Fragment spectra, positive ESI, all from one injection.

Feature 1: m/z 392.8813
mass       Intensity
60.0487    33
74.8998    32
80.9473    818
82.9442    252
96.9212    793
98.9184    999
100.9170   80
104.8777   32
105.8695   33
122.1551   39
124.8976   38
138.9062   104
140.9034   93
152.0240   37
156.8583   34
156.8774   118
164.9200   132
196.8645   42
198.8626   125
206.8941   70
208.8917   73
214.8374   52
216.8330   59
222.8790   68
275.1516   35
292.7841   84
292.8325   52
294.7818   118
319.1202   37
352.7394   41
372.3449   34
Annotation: Likely inorganic or metal-containing ion. RT = 0.6 min

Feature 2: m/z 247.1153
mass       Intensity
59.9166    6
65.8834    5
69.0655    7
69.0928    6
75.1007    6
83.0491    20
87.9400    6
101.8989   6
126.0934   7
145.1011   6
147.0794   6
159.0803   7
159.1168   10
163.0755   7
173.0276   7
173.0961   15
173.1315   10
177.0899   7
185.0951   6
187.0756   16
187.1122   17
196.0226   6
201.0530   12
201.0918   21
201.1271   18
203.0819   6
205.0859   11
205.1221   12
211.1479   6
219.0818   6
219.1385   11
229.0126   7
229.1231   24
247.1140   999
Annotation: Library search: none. Formula: undetermined. Small ions: 173.1315 C13H17+, 83.0491 C5H7O+. RT = 0.7 min

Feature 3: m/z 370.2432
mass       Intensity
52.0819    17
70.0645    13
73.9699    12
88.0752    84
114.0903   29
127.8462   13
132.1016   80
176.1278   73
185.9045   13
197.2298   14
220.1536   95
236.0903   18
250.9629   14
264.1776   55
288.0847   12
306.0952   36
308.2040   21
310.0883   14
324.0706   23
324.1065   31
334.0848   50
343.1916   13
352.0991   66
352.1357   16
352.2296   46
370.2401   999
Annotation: Likely formula C16H35NO8 ([M+H]+, ion C16H36NO8+). RT = 0.7 min

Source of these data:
Source given for the study: environmental samples
MS platform: LTQ Orbitrap Elite
Sample metadata: extract: PPL solid-phase extraction; setting: pier ocean water; material: seawater or river water; method: LC-MS/MS positive mode, LTQ Orbitrap Elite; latitude and longitude as deposited: 32.87 N, 117.26 W
Title: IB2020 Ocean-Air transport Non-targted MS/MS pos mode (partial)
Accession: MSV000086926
